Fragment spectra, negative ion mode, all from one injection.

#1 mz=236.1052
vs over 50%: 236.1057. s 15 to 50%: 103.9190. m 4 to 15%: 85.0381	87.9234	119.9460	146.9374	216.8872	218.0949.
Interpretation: Reads as inorganic or metal-containing ion. This scan alone may not settle the call. Observed at 17.9 min. Collision energy 25.

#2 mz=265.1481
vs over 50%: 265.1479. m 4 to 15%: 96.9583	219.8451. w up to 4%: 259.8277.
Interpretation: Tentative composition C12H25O4S-. Observed at 17.9 min. Collision energy 25.

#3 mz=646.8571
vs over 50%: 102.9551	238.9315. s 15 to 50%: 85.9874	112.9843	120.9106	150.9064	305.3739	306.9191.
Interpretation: Reads as inorganic or metal-containing ion. Observed at 17.9 min. Collision energy 25.

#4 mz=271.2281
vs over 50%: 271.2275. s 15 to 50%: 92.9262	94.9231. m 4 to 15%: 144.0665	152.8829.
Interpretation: Tentative composition C16H31O3-. This scan alone may not settle the call. Observed at 17.9 min. Collision energy 25.

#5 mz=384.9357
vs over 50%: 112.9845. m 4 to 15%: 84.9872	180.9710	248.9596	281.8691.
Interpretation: Reads as salt cluster ion (C6O6F9Na2-). Observed at 17.9 min. Collision energy 25.

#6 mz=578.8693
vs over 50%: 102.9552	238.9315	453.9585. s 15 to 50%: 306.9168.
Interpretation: Reads as inorganic or metal-containing ion. Observed at 17.9 min. Collision energy 25.

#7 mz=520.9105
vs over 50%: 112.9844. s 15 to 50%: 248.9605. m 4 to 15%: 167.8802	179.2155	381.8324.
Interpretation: Reads as inorganic or metal-containing ion. Observed at 18.0 min. Collision energy 25.

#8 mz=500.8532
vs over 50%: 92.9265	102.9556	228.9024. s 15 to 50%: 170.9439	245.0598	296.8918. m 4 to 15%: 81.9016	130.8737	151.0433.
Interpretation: Reads as inorganic or metal-containing ion. Observed at 18.0 min. Collision energy 25.

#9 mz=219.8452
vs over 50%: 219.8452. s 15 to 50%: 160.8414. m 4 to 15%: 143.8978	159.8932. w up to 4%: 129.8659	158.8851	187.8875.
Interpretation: Reads as inorganic or metal-containing ion. Observed at 18.0 min. Collision energy 25.

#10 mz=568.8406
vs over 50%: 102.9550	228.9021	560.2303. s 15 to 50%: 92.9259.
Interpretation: Reads as inorganic or metal-containing ion. Observed at 18.0 min. Collision energy 25.

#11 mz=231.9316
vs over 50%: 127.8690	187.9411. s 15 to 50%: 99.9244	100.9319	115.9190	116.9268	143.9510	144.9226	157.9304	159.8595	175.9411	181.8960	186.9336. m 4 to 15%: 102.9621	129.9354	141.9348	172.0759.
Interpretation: Reads as inorganic or metal-containing ion. Observed at 18.0 min. Collision energy 25.

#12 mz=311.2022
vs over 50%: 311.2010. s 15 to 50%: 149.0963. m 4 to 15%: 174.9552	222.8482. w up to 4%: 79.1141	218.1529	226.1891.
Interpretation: Ion C21H27O2-, likely [M-H]- of C21H28O2; structure open. Observed at 18.0 min. Collision energy 25.

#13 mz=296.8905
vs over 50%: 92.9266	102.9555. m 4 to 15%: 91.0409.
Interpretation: Reads as salt cluster ion (C3H3O6Cl2Na4-). This scan alone may not settle the call. Observed at 18.0 min. Collision energy 25.

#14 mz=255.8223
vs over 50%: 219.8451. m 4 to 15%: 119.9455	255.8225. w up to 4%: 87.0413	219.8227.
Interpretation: Reads as inorganic or metal-containing ion. Observed at 18.0 min. Collision energy 25.

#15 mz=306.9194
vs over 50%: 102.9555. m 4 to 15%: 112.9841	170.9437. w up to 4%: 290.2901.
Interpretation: Reads as inorganic or metal-containing ion. Observed at 18.0 min. Collision energy 25.

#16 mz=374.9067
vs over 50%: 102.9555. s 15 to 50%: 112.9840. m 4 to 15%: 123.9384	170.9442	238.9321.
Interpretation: Reads as salt cluster ion (C5H5O10ClNa5-). Observed at 18.0 min. Collision energy 25.

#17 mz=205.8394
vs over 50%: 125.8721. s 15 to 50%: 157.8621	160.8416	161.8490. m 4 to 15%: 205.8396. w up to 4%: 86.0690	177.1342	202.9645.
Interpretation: Reads as inorganic or metal-containing ion. Observed at 18.0 min. Collision energy 25.

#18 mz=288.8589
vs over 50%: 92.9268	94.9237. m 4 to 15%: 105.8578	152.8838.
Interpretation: Reads as inorganic or metal-containing ion. Observed at 18.0 min. Collision energy 25.

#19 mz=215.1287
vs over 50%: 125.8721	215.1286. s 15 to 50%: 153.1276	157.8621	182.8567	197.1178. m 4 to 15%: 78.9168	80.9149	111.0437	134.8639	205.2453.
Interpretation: Tentative composition C11H19O4-. This scan alone may not settle the call. Observed at 18.0 min. Collision energy 25.

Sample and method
Sample origin: Homo sapiens
Acquired on: Thermo Q Exactive Orbitrap
Sample metadata: blank or medium control
Strain: RCC4
Method: negative ion mode
Genotype: control shRNA (shNC)
Medium: DMEM with 10% fetal bovine serum
Extract: methanol-chloroform lipid extraction
Material: renal cancer cells
Dataset: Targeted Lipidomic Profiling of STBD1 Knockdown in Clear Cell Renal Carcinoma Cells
